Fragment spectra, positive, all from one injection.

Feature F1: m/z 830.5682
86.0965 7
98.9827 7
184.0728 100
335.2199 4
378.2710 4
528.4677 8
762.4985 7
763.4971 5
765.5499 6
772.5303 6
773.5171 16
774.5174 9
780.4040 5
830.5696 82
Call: C48H81NO8P+; most likely C48H80NO8P as [M+H]+. No structure assigned. Likely class: Glycerophospholipids. Confidence 0.74. Elutes at 878 s.
Annotated peaks: 86.0965 = C5H12N+ | 772.5303 = C45H75NO7P+ | 830.5696 = C48H81NO8P+ (precursor)

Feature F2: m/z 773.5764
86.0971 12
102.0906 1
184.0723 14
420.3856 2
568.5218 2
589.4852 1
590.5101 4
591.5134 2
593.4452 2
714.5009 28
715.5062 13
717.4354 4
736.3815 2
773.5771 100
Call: C40H83N2NaO8P+; most likely C40H83N2O8P as [M+Na]+. No structure assigned. A better scan would help confirm this. Confidence 0.75. Elutes at 875 s.
Annotated peaks: 86.0971 = C5H12N+ | 102.0906 = C5H12NO+ | 714.5009 = C37H74NNaO8P+ | 773.5771 = C40H83N2NaO8P+ (precursor)

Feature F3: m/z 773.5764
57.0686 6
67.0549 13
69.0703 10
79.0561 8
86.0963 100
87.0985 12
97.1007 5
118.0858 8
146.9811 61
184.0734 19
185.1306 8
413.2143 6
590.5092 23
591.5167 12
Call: C40H83N2NaO8P+; most likely C40H83N2O8P as [M+Na]+. No structure assigned. A better scan would help confirm this. Confidence 0.75. Elutes at 875 s.
Annotated peaks: 67.0549 = C5H7+ | 69.0703 = C5H9+ | 86.0963 = C5H12N+ | 97.1007 = C7H13+ | 118.0858 = C5H12NO2+ | 146.9811 = C2H5NaO4P+ | 590.5092 = C35H69NNaO4+

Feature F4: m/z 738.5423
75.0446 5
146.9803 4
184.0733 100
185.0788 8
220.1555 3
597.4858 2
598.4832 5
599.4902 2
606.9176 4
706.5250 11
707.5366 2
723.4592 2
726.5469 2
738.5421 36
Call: C42H77NO7P+; most likely C42H76NO7P as [M+H]+. No structure assigned. Likely class: Glycerophospholipids. A better scan would help confirm this. Confidence 0.89. Elutes at 874 s.
Annotated peaks: 75.0446 = C3H7O2+ | 598.4832 = C38H64NO4+ | 738.5421 = C42H77NO7P+ (precursor)

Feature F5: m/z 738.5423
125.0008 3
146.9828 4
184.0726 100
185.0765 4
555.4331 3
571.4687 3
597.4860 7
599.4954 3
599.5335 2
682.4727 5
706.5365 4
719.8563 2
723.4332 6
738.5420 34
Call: C42H77NO7P+; most likely C42H76NO7P as [M+H]+. No structure assigned. Likely class: Glycerophospholipids. A better scan would help confirm this. Confidence 0.90. Elutes at 877 s.

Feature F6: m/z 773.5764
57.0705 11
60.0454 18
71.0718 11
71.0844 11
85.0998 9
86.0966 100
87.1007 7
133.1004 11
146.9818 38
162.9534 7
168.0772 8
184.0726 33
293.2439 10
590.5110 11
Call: C40H83N2NaO8P+; most likely C40H83N2O8P as [M+Na]+. No structure assigned. A better scan would help confirm this. Confidence 0.75. Elutes at 874 s.
Annotated peaks: 57.0705 = C4H9+ | 71.0844 = C5H11+ | 86.0966 = C5H12N+ | 133.1004 = C10H13+ | 146.9818 = C2H5NaO4P+ | 162.9534 = C2N2O5P+

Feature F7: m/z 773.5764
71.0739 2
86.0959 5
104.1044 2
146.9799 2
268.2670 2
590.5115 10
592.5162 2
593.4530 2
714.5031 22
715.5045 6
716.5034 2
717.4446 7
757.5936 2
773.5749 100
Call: C40H83N2NaO8P+; most likely C40H83N2O8P as [M+Na]+. No structure assigned. A better scan would help confirm this. Confidence 0.75. Elutes at 879 s.
Annotated peaks: 86.0959 = C5H12N+ | 714.5031 = C37H74NNaO8P+ | 773.5749 = C40H83N2NaO8P+ (precursor)

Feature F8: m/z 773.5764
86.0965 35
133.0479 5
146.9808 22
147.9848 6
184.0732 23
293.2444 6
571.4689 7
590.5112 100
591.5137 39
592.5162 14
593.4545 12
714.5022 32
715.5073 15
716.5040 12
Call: C40H83N2NaO8P+; most likely C40H83N2O8P as [M+Na]+. No structure assigned. Confidence 0.78. Elutes at 875 s.
Annotated peaks: 86.0965 = C5H12N+ | 146.9808 = C2H5NaO4P+ | 714.5022 = C37H74NNaO8P+

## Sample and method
Organism: Tunicata
Mass spectrometer: 6545 Q-TOF LC/MS
Preparation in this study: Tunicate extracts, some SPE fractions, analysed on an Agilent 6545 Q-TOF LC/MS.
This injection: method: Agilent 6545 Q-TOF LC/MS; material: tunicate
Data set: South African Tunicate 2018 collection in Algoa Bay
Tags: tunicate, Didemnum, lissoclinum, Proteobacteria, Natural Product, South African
